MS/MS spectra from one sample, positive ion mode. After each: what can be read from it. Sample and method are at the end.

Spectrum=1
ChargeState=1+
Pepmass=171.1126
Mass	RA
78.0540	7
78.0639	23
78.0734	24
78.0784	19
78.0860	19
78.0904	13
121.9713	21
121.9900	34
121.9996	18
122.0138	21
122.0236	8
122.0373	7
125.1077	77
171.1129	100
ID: The ion is C8H15N2O2+. Eluted at 19.8 min.

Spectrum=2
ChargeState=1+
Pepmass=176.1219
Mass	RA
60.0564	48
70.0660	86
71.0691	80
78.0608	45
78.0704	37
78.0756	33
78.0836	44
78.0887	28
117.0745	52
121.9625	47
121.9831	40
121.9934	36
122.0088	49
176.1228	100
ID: Small ions: 70.0660 C4H8N+. Eluted at 20.0 min.

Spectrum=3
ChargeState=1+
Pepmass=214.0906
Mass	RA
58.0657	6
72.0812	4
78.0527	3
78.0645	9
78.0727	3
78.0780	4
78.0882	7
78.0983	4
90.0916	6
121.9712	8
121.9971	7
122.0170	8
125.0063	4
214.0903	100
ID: Ion formula probably C7H18NO4S+. The selected precursor is its M+2 isotope peak. Eluted at 19.4 min.

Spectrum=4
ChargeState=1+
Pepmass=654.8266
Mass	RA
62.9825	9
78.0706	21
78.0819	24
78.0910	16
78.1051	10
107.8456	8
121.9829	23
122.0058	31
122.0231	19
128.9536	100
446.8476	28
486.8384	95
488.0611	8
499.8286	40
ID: Likely inorganic or metal-containing ion. Estimated probability 0.80. Eluted at 24.7 min.

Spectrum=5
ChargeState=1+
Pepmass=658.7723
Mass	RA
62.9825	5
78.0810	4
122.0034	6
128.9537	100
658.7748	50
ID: Likely inorganic or metal-containing ion. Estimated probability 0.80. Eluted at 24.6 min.

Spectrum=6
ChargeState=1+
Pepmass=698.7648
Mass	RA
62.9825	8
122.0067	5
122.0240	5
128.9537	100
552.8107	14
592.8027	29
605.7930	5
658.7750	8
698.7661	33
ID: Likely inorganic or metal-containing ion. Estimated probability 0.80. Eluted at 24.8 min.

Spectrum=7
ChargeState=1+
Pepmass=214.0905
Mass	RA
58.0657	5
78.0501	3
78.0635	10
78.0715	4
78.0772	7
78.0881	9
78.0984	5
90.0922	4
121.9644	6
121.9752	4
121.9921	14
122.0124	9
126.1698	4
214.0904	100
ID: Small ions: 90.0922 C4H12NO+, 58.0657 C3H8N+. Eluted at 22.0 min.

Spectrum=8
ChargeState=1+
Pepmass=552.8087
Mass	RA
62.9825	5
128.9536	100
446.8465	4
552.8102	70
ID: Likely inorganic or metal-containing ion. Estimated probability 0.80. Eluted at 24.6 min.

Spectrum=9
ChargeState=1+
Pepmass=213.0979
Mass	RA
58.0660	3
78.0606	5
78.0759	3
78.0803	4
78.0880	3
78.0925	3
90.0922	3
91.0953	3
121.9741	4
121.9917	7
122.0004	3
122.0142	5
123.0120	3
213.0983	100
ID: The ion is C7H18NO4S+. The selected precursor is its M+1 isotope peak. Eluted at 18.5 min.

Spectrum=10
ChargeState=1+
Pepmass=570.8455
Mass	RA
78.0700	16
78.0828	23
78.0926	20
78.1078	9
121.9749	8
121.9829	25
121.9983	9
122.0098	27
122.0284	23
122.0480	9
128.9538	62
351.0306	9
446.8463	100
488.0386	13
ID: Likely inorganic or metal-containing ion. This scan alone may not settle the call. Estimated probability 0.78. Eluted at 24.9 min.

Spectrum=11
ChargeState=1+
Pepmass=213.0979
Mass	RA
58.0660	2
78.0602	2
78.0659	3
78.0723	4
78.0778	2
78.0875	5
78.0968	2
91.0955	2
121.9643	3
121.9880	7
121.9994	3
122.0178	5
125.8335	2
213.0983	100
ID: Small ions: 58.0660 C3H8N+. Eluted at 21.1 min.

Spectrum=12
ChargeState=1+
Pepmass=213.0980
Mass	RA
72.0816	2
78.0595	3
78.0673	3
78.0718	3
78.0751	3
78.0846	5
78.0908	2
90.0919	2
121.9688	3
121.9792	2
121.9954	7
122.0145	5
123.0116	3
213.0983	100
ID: Ion formula probably C7H18NO4S+. The selected precursor is its M+1 isotope peak. Eluted at 22.4 min.

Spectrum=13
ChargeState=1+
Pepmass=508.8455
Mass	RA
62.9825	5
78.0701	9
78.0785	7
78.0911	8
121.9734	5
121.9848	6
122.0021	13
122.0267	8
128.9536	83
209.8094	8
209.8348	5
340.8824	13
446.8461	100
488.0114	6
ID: Likely inorganic or metal-containing ion. Estimated probability 0.80. Eluted at 24.8 min.

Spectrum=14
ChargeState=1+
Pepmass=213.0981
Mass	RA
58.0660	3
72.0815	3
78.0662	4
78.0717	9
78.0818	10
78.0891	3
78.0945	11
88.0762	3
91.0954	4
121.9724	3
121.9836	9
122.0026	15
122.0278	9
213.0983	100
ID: Small ions: 88.0762 C4H10NO+, 72.0815 C4H10N+, 58.0660 C3H8N+. Eluted at 25.3 min.

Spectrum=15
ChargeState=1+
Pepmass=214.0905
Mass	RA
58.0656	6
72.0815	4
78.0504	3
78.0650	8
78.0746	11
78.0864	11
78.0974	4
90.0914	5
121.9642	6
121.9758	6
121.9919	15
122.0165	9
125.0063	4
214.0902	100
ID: Small ions: 90.0914 C4H12NO+, 72.0815 C4H10N+, 58.0656 C3H8N+. Eluted at 20.7 min.

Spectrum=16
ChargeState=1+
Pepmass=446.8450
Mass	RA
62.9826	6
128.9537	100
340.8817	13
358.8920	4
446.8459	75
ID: Likely inorganic or metal-containing ion. Estimated probability 0.80. Eluted at 24.5 min.

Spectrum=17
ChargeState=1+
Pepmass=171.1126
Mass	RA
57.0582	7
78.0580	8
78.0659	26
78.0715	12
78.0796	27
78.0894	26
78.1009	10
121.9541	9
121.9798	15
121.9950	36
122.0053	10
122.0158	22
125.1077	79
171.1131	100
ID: The ion is C8H15N2O2+. Eluted at 22.4 min.

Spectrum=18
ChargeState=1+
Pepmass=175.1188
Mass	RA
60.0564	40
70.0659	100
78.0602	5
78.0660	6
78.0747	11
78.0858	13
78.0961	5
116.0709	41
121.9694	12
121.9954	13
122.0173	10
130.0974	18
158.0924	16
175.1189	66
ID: Tentatively Arginine, NC(N)=NCCCC(N)C(=O)O (C6H14N4O2, [M+H]+). This scan alone may not settle the call. Estimated probability 0.54. Eluted at 21.0 min.
Possible structures for C6H14N4O2 [M+H]+ (probability): Arginine, NC(N)=NCCCC(N)C(=O)O: 0.54 | none of these: 0.46
Fragment ions: 70.0659 C4H8N+ | 116.0709 C5H10NO2+ (loss of CH5N3) | 130.0974 C5H12N3O+ (loss of CH3NO) | 158.0924 C6H12N3O2+ (loss of NH3) | 175.1189 C6H15N4O2+ precursor

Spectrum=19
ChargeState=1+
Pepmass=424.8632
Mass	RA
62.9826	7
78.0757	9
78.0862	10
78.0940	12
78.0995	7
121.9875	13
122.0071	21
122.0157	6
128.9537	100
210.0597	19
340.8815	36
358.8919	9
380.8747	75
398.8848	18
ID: Likely inorganic or metal-containing ion. Estimated probability 0.80. Eluted at 24.6 min.

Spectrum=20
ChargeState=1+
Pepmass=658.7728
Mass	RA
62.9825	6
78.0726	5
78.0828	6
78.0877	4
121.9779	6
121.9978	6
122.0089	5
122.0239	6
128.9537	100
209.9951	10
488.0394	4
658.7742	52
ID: Likely inorganic or metal-containing ion. Estimated probability 0.80. Eluted at 25.0 min.

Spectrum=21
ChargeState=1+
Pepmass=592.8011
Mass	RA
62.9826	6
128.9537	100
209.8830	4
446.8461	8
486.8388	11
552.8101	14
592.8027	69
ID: Likely inorganic or metal-containing ion. Estimated probability 0.80. Eluted at 24.6 min.

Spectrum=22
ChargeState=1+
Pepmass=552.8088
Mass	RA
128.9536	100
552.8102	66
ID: Likely inorganic or metal-containing ion. Estimated probability 0.80. Eluted at 25.0 min.

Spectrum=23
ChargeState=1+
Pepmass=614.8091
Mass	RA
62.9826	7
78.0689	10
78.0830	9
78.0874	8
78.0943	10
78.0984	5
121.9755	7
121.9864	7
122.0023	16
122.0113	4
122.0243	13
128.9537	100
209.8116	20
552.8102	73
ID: Likely inorganic or metal-containing ion. This scan alone may not settle the call. Estimated probability 0.78. Eluted at 24.8 min.

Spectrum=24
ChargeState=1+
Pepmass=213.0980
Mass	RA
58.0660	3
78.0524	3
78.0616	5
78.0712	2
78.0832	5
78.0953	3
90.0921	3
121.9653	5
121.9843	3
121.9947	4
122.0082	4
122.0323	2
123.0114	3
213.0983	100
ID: Small ions: 90.0921 C4H12NO+, 58.0660 C3H8N+. Eluted at 19.8 min.

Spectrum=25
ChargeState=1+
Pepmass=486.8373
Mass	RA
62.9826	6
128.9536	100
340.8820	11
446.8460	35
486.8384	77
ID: Likely inorganic or metal-containing ion. Estimated probability 0.80. Eluted at 24.6 min.

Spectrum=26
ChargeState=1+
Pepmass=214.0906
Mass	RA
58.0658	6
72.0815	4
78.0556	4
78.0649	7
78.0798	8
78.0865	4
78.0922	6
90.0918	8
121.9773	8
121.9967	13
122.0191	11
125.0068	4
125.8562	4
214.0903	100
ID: Ion formula probably C7H18NO4S+. The selected precursor is its M+2 isotope peak. Eluted at 23.2 min.

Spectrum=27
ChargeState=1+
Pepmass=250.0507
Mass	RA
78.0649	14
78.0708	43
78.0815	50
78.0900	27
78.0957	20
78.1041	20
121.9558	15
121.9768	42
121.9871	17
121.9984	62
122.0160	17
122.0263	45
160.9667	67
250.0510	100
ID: Likely inorganic or metal-containing ion. This scan alone may not settle the call. Estimated probability 0.78. Eluted at 25.5 min.

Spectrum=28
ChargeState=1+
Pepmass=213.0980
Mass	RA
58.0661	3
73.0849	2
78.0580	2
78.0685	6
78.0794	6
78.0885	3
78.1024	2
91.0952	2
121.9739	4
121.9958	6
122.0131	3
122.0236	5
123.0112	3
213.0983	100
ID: Small ions: 58.0661 C3H8N+. Eluted at 23.7 min.

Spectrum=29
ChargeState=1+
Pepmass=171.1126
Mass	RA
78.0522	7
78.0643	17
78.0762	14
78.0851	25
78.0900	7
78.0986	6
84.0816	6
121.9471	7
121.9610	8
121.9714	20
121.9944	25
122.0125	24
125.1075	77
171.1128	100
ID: C8H15N2O2+; most likely C8H14N2O2 as [M+H]+. No structure assigned. Eluted at 18.2 min.

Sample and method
Source: Mus musculus
Acquired on: Thermo Q Exactive HF hybrid Orbitrap
Study design: Mouse pancreatic cancer cells were treated with the glutamine antagonist DON, its pro-drug DRP-104, or vehicle to study effects on cellular metabolism. The design compares treated and vehicle cells by untargeted HILIC LC-MS metabolomics.
Material: cultured cells
Treatment: DON (6-diazo-5-oxo-L-norleucine)
This injection: chromatography: HILIC; SeQuant ZIC- pHILIC (150 x 2.1mm, 5um)
Data set: Targeting Pancreatic Cancer Metabolic Dependencies through Glutamine Antagonism.
Accession: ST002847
